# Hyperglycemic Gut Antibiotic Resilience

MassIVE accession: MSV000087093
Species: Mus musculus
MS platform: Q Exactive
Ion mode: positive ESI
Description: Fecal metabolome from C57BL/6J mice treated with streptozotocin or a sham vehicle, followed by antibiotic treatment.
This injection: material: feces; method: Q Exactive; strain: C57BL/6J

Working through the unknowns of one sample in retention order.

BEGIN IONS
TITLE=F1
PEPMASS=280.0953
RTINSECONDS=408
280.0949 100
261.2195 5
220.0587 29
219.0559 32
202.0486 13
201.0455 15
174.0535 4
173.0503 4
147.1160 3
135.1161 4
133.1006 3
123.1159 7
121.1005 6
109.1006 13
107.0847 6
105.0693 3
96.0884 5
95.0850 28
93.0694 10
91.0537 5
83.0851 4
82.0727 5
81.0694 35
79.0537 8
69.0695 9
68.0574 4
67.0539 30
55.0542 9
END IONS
Mass differences fit C6H6 to 202.0486. Small ions: 133.1006 C10H13+, 123.1159 C9H15+, 121.1005 C9H13+, 109.1006 C8H13+, 107.0847 C8H11+, 105.0693 C8H9+, 95.0850 C7H11+, 93.0694 C7H9+, 91.0537 C7H7+, 83.0851 C6H11+, 81.0694 C6H9+, 79.0537 C6H7+, 69.0695 C5H9+, 67.0539 C5H7+, 55.0542 C4H7+.

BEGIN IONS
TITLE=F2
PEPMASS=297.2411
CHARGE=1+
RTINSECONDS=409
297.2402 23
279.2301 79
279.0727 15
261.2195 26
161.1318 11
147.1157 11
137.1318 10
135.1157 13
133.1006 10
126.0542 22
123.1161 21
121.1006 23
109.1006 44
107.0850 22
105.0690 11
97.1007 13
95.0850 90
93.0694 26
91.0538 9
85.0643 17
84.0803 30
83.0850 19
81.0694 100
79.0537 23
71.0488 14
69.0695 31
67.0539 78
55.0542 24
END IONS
Mass differences fit H2O to 279.2301, 2 H2O to 261.2195. Small ions: 137.1318 C10H17+, 135.1157 C10H15+, 123.1161 C9H15+, 121.1006 C9H13+, 109.1006 C8H13+, 107.0850 C8H11+, 97.1007 C7H13+, 95.0850 C7H11+, 93.0694 C7H9+, 91.0538 C7H7+, 85.0643 C5H9O+, 84.0803 C5H10N+, 83.0850 C6H11+, 81.0694 C6H9+, 79.0537 C6H7+, 71.0488 C4H7O+, 69.0695 C5H9+, 67.0539 C5H7+, 55.0542 C4H7+. Possible markers: 84.0803 (lysine or pipecolate immonium).

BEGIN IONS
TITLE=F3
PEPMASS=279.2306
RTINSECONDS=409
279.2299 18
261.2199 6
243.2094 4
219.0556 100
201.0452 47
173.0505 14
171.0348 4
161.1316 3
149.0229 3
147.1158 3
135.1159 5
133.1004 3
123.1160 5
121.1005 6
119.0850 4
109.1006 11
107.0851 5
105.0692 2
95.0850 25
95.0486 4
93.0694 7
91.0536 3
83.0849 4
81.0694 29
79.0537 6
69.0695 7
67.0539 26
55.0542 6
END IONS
Ion formula C18H31O2+; adduct and structure open.

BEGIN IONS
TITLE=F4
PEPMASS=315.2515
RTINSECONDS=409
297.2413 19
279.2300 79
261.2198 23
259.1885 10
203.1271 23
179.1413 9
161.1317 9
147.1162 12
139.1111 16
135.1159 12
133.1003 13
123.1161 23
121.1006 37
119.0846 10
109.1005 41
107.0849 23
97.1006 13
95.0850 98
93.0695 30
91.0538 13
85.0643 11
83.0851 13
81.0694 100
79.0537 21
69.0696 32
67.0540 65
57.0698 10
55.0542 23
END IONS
Tentatively the lipid FA 18:1;O2 (C18H34O4, [M+H]+). Estimated probability 0.55.
Peaks: m/z 297.2413 C18H33O3+ loss of H2O | m/z 279.2300 C18H31O2+ loss of 2 H2O | m/z 261.2198 C18H29O+ loss of 3 H2O | m/z 259.1885 C14H27O4+ loss of C4H8 | m/z 203.1271 C10H19O4+ loss of C8H16 | m/z 161.1317 C12H17+ loss of C6H18O4 | m/z 147.1162 C11H15+ loss of C7H20O4 | m/z 139.1111 C9H15O+ loss of C9H20O3 | m/z 135.1159 C10H15+ loss of C8H20O4 | m/z 133.1003 C10H13+ loss of C8H22O4 | m/z 123.1161 C9H15+ loss of C9H20O4 | m/z 121.1006 C9H13+ loss of C9H22O4 | m/z 119.0846 C9H11+ loss of C9H24O4 | m/z 109.1005 C8H13+ | m/z 107.0849 C8H11+ | m/z 97.1006 C7H13+ | m/z 95.0850 C7H11+ | m/z 93.0695 C7H9+ | m/z 91.0538 C7H7+ | m/z 85.0643 C5H9O+ | m/z 83.0851 C6H11+ | m/z 81.0694 C6H9+ | m/z 79.0537 C6H7+ | m/z 69.0696 C5H9+ | m/z 67.0540 C5H7+ | m/z 57.0698 C4H9+ | m/z 55.0542 C4H7+

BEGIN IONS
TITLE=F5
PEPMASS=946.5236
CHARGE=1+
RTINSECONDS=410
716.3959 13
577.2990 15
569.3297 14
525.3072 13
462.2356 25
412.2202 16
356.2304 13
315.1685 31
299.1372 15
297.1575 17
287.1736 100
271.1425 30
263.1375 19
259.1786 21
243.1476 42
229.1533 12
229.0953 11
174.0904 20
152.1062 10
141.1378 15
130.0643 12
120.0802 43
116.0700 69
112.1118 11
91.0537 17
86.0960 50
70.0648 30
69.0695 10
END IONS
Small ions: 152.1062 C9H14NO+, 141.1378 C8H17N2+, 130.0643 C9H8N+, 120.0802 C8H10N+, 116.0700 C5H10NO2+, 112.1118 C7H14N+, 91.0537 C7H7+, 86.0960 C5H12N+, 70.0648 C4H8N+, 69.0695 C5H9+. Possible markers: 120.0802 (phenylalanine immonium), 91.0537 (benzyl or tropylium), 86.0960 (leucine or isoleucine immonium).

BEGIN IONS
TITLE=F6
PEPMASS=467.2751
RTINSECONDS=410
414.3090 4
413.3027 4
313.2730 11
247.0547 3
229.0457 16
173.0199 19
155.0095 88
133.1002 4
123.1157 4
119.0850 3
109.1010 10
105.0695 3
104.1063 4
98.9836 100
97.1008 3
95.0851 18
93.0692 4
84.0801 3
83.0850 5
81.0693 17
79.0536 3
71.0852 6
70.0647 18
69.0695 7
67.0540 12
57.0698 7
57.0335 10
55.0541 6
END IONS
Small ions: 109.1010 C8H13+, 95.0851 C7H11+, 83.0850 C6H11+, 81.0693 C6H9+, 71.0852 C5H11+, 70.0647 C4H8N+, 69.0695 C5H9+, 67.0540 C5H7+, 57.0698 C4H9+, 57.0335 C3H5O+, 55.0541 C4H7+. Possible markers: 70.0647 (proline immonium).

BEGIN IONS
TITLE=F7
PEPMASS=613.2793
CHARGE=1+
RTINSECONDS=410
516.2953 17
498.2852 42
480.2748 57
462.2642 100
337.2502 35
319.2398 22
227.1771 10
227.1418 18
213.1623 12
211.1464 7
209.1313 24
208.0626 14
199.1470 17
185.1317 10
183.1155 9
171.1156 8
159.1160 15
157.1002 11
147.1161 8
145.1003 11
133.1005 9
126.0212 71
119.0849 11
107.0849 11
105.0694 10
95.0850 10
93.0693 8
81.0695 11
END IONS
Ion formula C26H49N2O10S2+; adduct and structure open. Estimated probability 0.97.
Peaks: m/z 516.2953 C26H46NO7S+ loss of H3NO3S | m/z 227.1771 C17H23+ | m/z 227.1418 C16H19O+ | m/z 213.1623 C16H21+ | m/z 211.1464 C16H19+ | m/z 208.0626 C7H14NO4S+ | m/z 199.1470 C15H19+ | m/z 185.1317 C14H17+ | m/z 183.1155 C14H15+ | m/z 171.1156 C13H15+ | m/z 159.1160 C12H15+ | m/z 157.1002 C12H13+ | m/z 147.1161 C11H15+ | m/z 145.1003 C11H13+ | m/z 133.1005 C10H13+ | m/z 126.0212 C2H8NO3S+ | m/z 119.0849 C9H11+ | m/z 107.0849 C8H11+ | m/z 105.0694 C8H9+ | m/z 95.0850 C7H11+ | m/z 93.0693 C7H9+ | m/z 81.0695 C6H9+

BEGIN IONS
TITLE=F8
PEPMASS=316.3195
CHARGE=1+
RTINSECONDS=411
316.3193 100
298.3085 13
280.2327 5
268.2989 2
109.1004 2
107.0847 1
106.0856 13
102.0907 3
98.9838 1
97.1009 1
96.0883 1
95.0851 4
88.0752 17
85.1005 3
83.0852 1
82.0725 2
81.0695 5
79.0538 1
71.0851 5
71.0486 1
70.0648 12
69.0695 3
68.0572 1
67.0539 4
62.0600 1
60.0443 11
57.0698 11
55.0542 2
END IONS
Ion formula C19H42NO2+; adduct and structure open. A better scan would help confirm this. Estimated probability 0.97.
Peaks: m/z 316.3193 C19H42NO2+ (precursor) | m/z 298.3085 C19H40NO+ loss of H2O | m/z 268.2989 C18H38N+ loss of CH4O2 | m/z 109.1004 C8H13+ | m/z 107.0847 C8H11+ | m/z 106.0856 C4H12NO2+ | m/z 102.0907 C5H12NO+ | m/z 97.1009 C7H13+ | m/z 95.0851 C7H11+ | m/z 88.0752 C4H10NO+ | m/z 85.1005 C6H13+ | m/z 83.0852 C6H11+ | m/z 81.0695 C6H9+ | m/z 79.0538 C6H7+ | m/z 71.0851 C5H11+ | m/z 71.0486 C4H7O+ | m/z 70.0648 C4H8N+ | m/z 69.0695 C5H9+ | m/z 67.0539 C5H7+ | m/z 62.0600 C2H8NO+ | m/z 60.0443 C2H6NO+ | m/z 57.0698 C4H9+ | m/z 55.0542 C4H7+
Chance of each structure for C19H41NO2 [M+H]+: 2-[2-hydroxyethyl(pentadecyl)amino]ethanol, CCCCCCCCCCCCCCCN(CCO)CCO: 41% | not listed: 59%

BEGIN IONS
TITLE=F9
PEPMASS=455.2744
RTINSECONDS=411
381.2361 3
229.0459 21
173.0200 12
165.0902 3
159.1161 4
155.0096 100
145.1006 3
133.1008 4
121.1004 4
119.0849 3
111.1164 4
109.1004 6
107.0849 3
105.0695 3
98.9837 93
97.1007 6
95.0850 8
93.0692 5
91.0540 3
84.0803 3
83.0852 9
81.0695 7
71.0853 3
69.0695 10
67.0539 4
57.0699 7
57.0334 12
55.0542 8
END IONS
Tentatively the lipid LPG O-15:1 (C21H43O8P, [M+H]+). Estimated probability 0.69.
Peaks: m/z 229.0459 C6H14O7P+ | m/z 173.0200 C3H10O6P+ | m/z 155.0096 C3H8O5P+ | m/z 121.1004 C9H13+ | m/z 109.1004 C8H13+ | m/z 98.9837 H4O4P+ | m/z 97.1007 C7H13+ | m/z 95.0850 C7H11+ | m/z 93.0692 C7H9+ | m/z 83.0852 C6H11+ | m/z 81.0695 C6H9+ | m/z 69.0695 C5H9+ | m/z 67.0539 C5H7+ | m/z 57.0699 C4H9+ | m/z 57.0334 C3H5O+ | m/z 55.0542 C4H7+

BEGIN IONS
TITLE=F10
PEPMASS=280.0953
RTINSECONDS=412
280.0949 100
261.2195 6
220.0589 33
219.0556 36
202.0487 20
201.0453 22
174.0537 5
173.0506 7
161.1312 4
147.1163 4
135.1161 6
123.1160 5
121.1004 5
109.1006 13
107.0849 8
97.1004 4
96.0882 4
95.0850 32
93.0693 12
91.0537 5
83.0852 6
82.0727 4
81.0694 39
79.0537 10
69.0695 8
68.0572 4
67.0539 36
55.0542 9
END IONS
Mass differences fit C6H6 to 202.0487. Small ions: 123.1160 C9H15+, 121.1004 C9H13+, 109.1006 C8H13+, 107.0849 C8H11+, 97.1004 C7H13+, 95.0850 C7H11+, 93.0693 C7H9+, 91.0537 C7H7+, 83.0852 C6H11+, 81.0694 C6H9+, 79.0537 C6H7+, 69.0695 C5H9+, 67.0539 C5H7+, 55.0542 C4H7+.

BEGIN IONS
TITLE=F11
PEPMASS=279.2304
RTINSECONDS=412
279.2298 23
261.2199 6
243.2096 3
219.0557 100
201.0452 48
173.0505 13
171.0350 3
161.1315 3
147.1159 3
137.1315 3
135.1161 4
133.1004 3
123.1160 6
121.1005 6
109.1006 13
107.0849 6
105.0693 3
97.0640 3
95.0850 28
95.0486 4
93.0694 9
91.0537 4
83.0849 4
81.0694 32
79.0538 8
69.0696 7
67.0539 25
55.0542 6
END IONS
Ion formula C18H31O2+; adduct and structure open.

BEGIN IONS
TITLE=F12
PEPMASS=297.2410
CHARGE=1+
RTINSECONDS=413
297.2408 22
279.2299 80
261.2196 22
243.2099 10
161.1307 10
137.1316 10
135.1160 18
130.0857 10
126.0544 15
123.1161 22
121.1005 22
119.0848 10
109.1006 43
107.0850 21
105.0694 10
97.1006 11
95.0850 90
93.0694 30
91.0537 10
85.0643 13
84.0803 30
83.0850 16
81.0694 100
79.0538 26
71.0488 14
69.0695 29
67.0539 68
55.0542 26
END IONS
Mass differences fit H2O to 279.2299, 2 H2O to 261.2196. Small ions: 137.1316 C10H17+, 135.1160 C10H15+, 123.1161 C9H15+, 121.1005 C9H13+, 109.1006 C8H13+, 107.0850 C8H11+, 97.1006 C7H13+, 95.0850 C7H11+, 93.0694 C7H9+, 91.0537 C7H7+, 85.0643 C5H9O+, 84.0803 C5H10N+, 83.0850 C6H11+, 81.0694 C6H9+, 79.0538 C6H7+, 71.0488 C4H7O+, 69.0695 C5H9+, 67.0539 C5H7+, 55.0542 C4H7+. Possible markers: 84.0803 (lysine or pipecolate immonium).

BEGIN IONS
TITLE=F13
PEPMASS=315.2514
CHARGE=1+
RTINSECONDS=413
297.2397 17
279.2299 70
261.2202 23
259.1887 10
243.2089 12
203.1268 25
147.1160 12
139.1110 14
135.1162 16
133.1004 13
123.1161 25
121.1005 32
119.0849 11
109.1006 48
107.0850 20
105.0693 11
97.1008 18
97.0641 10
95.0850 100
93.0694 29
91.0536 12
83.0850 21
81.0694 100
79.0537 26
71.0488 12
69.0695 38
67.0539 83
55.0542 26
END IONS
Tentatively the lipid FA 18:1;O2 (C18H34O4, [M+H]+). Estimated probability 0.55.
Peaks: m/z 297.2397 C18H33O3+ loss of H2O | m/z 279.2299 C18H31O2+ loss of 2 H2O | m/z 261.2202 C18H29O+ loss of 3 H2O | m/z 259.1887 C14H27O4+ loss of C4H8 | m/z 243.2089 C18H27+ loss of H8O4 | m/z 203.1268 C10H19O4+ loss of C8H16 | m/z 147.1160 C11H15+ loss of C7H20O4 | m/z 139.1110 C9H15O+ loss of C9H20O3 | m/z 135.1162 C10H15+ loss of C8H20O4 | m/z 133.1004 C10H13+ loss of C8H22O4 | m/z 123.1161 C9H15+ loss of C9H20O4 | m/z 121.1005 C9H13+ loss of C9H22O4 | m/z 119.0849 C9H11+ loss of C9H24O4 | m/z 109.1006 C8H13+ | m/z 107.0850 C8H11+ | m/z 105.0693 C8H9+ | m/z 97.1008 C7H13+ | m/z 97.0641 C6H9O+ | m/z 95.0850 C7H11+ | m/z 93.0694 C7H9+ | m/z 91.0536 C7H7+ | m/z 83.0850 C6H11+ | m/z 81.0694 C6H9+ | m/z 79.0537 C6H7+ | m/z 71.0488 C4H7O+ | m/z 69.0695 C5H9+ | m/z 67.0539 C5H7+ | m/z 55.0542 C4H7+

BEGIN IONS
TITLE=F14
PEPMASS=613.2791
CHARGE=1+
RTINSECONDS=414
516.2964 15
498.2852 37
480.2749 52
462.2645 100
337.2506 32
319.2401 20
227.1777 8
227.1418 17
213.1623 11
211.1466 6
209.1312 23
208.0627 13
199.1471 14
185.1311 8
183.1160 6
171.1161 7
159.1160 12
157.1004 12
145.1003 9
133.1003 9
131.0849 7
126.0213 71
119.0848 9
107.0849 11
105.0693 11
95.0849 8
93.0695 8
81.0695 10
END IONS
Ion formula C26H49N2O10S2+; adduct and structure open. Estimated probability 0.97.
Peaks: m/z 516.2964 C26H46NO7S+ loss of H3NO3S | m/z 227.1777 C17H23+ | m/z 227.1418 C16H19O+ | m/z 213.1623 C16H21+ | m/z 211.1466 C16H19+ | m/z 208.0627 C7H14NO4S+ | m/z 199.1471 C15H19+ | m/z 185.1311 C14H17+ | m/z 183.1160 C14H15+ | m/z 171.1161 C13H15+ | m/z 159.1160 C12H15+ | m/z 157.1004 C12H13+ | m/z 145.1003 C11H13+ | m/z 133.1003 C10H13+ | m/z 131.0849 C10H11+ | m/z 126.0213 C2H8NO3S+ | m/z 119.0848 C9H11+ | m/z 107.0849 C8H11+ | m/z 105.0693 C8H9+ | m/z 95.0849 C7H11+ | m/z 93.0695 C7H9+ | m/z 81.0695 C6H9+

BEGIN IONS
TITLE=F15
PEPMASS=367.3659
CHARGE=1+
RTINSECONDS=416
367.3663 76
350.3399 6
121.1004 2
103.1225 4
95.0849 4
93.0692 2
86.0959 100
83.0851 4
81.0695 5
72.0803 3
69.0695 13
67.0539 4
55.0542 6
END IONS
Probably FA 18:1 amide of cadaverine, C23H46N2O, as [M+H]+. Estimated probability 0.71.
Peaks: m/z 367.3663 C23H47N2O+ (precursor) | m/z 350.3399 C23H44NO+ loss of NH3 | m/z 103.1225 C5H15N2+ | m/z 95.0849 C7H11+ | m/z 86.0959 C5H12N+ | m/z 81.0695 C6H9+ | m/z 69.0695 C5H9+ | m/z 55.0542 C4H7+

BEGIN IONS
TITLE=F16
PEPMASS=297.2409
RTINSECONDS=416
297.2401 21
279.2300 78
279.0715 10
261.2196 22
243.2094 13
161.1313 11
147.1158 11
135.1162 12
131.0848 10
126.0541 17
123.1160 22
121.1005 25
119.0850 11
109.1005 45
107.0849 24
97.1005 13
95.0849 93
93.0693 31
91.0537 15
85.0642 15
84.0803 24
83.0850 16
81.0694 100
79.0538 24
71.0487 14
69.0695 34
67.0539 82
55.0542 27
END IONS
Mass differences fit H2O to 279.2300, 2 H2O to 261.2196, 3 H2O to 243.2094. Small ions: 135.1162 C10H15+, 123.1160 C9H15+, 121.1005 C9H13+, 109.1005 C8H13+, 107.0849 C8H11+, 97.1005 C7H13+, 95.0849 C7H11+, 93.0693 C7H9+, 91.0537 C7H7+, 85.0642 C5H9O+, 84.0803 C5H10N+, 83.0850 C6H11+, 81.0694 C6H9+, 79.0538 C6H7+, 71.0487 C4H7O+, 69.0695 C5H9+, 67.0539 C5H7+, 55.0542 C4H7+. Possible markers: 84.0803 (lysine or pipecolate immonium).

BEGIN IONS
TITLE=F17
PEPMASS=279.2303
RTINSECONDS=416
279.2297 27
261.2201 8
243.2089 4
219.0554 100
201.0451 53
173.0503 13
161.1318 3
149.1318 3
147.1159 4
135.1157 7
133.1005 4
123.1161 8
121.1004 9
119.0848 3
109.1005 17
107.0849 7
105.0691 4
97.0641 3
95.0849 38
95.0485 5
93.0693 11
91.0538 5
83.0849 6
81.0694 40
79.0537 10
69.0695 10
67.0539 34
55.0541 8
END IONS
Ion formula C18H31O2+; adduct and structure open.

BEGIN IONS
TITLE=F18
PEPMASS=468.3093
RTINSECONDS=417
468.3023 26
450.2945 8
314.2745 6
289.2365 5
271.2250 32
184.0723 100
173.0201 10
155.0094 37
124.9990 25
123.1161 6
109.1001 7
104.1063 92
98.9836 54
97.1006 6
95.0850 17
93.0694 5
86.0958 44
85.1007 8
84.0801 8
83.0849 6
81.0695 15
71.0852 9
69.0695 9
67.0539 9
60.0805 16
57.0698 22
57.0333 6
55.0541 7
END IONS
Candidate ion formulas, none certain: C24H47NNaO4S+, score 0.14. Small ions: 123.1161 C9H15+, 109.1001 C8H13+, 104.1063 C5H14NO+, 97.1006 C7H13+, 95.0850 C7H11+, 86.0958 C5H12N+, 85.1007 C6H13+, 84.0801 C5H10N+, 83.0849 C6H11+, 81.0695 C6H9+, 71.0852 C5H11+, 69.0695 C5H9+, 67.0539 C5H7+, 60.0805 C3H10N+, 57.0698 C4H9+, 57.0333 C3H5O+, 55.0541 C4H7+. Possible markers: 104.1063 (choline).

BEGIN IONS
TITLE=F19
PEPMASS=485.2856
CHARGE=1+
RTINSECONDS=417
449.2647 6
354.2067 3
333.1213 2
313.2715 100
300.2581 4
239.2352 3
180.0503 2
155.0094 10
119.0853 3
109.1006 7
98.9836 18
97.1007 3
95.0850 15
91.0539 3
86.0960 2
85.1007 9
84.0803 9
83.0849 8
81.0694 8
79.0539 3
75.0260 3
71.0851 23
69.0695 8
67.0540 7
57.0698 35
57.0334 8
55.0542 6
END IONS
Tentatively the lipid LPG 16:0 (C22H45O9P, [M+H]+). Estimated probability 0.67.
Peaks: m/z 449.2647 C22H42O7P+ loss of 2 H2O | m/z 313.2715 C19H37O3+ loss of C3H9O6P | m/z 155.0094 C3H8O5P+ | m/z 109.1006 C8H13+ | m/z 98.9836 H4O4P+ | m/z 95.0850 C7H11+ | m/z 85.1007 C6H13+ | m/z 83.0849 C6H11+ | m/z 81.0694 C6H9+ | m/z 71.0851 C5H11+ | m/z 69.0695 C5H9+ | m/z 67.0540 C5H7+ | m/z 57.0698 C4H9+ | m/z 57.0334 C3H5O+ | m/z 55.0542 C4H7+
